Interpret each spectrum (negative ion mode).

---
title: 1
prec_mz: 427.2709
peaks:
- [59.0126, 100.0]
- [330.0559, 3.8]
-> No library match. Formula candidates: C24H35N4O3-, score 0.18. Energy setting: 27.5.

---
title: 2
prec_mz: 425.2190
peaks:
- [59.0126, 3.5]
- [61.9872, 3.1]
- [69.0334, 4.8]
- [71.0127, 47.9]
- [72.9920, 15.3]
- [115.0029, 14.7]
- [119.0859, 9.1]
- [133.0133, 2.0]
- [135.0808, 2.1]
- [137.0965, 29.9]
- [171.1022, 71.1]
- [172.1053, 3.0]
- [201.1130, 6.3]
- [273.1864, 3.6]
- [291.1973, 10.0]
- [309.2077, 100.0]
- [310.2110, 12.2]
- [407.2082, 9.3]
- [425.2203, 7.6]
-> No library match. Formula candidates: C23H29N4O4-, score 0.16. Energy setting: 27.5.

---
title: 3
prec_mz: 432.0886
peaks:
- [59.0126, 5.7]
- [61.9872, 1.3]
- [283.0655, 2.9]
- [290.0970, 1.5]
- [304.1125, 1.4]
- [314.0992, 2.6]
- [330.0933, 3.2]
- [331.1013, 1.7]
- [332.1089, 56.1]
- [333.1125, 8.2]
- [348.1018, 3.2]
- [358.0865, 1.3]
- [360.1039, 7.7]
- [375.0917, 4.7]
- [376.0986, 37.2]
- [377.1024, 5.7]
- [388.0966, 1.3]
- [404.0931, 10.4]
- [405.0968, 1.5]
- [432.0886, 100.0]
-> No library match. Formula candidates: C19H18N3O7S-, score 0.42; C19H20N3O5P2-, score 0.12. Energy setting: 27.5.

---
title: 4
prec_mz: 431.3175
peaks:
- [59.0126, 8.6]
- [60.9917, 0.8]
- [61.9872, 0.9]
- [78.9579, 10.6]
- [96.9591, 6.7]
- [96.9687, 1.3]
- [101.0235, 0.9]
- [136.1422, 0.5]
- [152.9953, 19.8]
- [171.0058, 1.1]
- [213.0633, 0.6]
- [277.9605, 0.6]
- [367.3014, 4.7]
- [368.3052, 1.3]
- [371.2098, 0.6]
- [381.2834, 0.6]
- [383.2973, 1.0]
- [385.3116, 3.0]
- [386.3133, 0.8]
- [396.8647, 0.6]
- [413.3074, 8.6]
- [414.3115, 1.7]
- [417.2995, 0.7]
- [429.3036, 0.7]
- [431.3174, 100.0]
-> Tentative composition C27H43O4-. Energy setting: 27.5.

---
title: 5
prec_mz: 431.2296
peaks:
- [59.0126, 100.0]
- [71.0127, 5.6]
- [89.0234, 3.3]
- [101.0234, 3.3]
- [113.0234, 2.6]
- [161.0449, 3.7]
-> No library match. Formula candidates: C22H31N4O5-, score 0.18. Energy setting: 27.5.

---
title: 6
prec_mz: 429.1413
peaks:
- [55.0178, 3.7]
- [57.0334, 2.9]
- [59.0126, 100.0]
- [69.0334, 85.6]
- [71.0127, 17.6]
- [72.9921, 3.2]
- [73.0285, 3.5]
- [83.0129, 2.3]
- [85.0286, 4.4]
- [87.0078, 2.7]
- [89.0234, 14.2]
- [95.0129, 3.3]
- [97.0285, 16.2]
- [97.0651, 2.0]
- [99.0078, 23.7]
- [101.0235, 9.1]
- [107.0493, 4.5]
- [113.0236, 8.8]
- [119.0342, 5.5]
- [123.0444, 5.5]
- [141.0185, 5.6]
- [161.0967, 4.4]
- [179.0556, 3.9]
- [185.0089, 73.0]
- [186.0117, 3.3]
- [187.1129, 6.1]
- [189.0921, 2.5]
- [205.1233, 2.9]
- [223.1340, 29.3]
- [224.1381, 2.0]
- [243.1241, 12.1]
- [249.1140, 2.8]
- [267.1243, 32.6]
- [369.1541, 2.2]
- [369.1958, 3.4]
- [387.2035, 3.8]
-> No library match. Formula candidates: C20H21N4O7-, score 0.27. Energy setting: 27.5.

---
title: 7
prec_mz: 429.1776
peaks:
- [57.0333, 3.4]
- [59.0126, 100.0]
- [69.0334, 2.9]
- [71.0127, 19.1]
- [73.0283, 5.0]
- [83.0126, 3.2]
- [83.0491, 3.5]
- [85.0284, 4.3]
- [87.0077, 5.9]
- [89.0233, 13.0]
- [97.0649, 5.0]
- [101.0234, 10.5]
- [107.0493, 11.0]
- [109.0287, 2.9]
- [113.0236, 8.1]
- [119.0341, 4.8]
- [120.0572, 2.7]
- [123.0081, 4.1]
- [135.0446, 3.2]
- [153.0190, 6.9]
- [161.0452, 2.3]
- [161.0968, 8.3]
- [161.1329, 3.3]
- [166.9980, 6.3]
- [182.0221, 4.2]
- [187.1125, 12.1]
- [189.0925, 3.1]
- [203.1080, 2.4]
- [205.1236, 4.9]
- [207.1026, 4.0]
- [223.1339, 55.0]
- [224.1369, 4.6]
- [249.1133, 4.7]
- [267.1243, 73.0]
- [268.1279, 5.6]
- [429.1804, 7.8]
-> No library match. Formula candidates: C21H25N4O6-, score 0.22. Precursor loses C6H10O5 to 267.1243. Energy setting: 27.5.

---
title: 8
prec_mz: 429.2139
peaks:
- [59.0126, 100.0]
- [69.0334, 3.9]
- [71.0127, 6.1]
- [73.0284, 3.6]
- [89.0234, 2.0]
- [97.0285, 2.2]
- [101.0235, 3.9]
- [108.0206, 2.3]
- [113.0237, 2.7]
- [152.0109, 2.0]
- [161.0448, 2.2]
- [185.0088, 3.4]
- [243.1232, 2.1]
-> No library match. Formula candidates: C22H29N4O5-, score 0.13. Energy setting: 27.5.

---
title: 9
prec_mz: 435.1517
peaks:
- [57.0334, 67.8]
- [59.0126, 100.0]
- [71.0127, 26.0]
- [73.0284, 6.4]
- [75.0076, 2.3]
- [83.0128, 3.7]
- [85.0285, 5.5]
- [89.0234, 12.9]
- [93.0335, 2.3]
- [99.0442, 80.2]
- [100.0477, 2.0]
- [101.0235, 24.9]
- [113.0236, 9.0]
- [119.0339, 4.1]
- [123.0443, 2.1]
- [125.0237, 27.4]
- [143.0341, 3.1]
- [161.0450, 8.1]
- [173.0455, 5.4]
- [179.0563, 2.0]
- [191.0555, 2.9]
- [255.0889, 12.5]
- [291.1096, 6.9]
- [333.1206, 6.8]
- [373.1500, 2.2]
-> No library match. Formula candidates: C19H23N4O8-, score 0.11. Precursor loses C6H12O6 to 255.0889. Energy setting: 27.5.

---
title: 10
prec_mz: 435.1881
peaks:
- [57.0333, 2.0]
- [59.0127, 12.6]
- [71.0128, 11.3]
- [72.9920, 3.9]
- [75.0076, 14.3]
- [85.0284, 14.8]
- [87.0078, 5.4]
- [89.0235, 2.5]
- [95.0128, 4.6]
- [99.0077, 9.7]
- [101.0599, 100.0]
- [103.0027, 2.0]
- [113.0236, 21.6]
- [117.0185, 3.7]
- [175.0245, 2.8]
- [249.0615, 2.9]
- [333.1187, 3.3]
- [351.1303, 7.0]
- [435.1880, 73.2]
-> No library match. Formula candidates: C20H27N4O7-, score 0.26. Energy setting: 27.5.

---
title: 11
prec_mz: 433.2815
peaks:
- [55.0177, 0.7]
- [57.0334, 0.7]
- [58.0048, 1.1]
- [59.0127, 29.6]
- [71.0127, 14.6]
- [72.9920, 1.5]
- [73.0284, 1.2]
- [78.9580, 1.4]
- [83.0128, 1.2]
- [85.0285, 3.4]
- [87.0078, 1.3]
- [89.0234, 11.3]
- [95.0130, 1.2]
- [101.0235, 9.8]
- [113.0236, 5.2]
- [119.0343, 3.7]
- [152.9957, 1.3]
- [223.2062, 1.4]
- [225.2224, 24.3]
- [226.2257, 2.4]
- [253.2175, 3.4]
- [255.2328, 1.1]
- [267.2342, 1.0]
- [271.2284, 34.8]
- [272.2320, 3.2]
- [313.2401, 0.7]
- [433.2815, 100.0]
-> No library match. Formula candidates: C23H37N4O4-, score 0.13. Precursor loses C6H10O5 to 271.2284. Energy setting: 27.5.

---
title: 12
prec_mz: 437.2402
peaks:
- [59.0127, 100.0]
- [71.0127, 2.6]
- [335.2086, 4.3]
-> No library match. Formula candidates: C21H33N4O6-, score 0.12. Energy setting: 27.5.

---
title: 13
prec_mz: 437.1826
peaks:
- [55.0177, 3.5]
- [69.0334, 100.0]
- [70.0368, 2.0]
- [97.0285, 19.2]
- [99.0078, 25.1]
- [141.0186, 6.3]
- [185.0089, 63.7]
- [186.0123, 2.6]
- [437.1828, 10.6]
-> Likely formula C22H30O9 ([M-H]-, ion C22H29O9-). Energy setting: 27.5.

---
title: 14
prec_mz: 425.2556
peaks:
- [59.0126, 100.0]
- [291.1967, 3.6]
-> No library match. Formula candidates: C24H33N4O3-, score 0.55. Top candidate: [M-H]- of C24H34N4O3. Energy setting: 27.5.

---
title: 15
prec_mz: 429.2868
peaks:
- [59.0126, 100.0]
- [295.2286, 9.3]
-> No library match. Formula candidates: C24H37N4O3-, score 0.33. Energy setting: 27.5.

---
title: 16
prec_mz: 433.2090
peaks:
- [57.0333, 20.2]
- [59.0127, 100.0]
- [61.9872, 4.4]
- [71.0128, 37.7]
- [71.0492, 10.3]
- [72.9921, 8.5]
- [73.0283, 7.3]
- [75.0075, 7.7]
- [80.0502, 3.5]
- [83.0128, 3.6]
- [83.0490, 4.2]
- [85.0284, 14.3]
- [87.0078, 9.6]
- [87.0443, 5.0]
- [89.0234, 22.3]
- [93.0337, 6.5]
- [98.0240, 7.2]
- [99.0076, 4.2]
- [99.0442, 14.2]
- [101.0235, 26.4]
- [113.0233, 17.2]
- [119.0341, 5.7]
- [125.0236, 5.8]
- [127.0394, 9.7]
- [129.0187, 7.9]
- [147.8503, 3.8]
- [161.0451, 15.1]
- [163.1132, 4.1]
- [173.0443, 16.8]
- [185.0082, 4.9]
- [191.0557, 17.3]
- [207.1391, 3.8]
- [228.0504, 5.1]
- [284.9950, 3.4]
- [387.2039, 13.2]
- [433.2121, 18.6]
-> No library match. Formula candidates: C21H29N4O6-, score 0.50. Precursor loses CH2O2 to 387.2039. Energy setting: 27.5.

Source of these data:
Source given for the study: Musa balbisiana
Instrument: Q Exactive
Project: Reference metabolome of Musa balbisiana, several tissues, redundant spectra removed
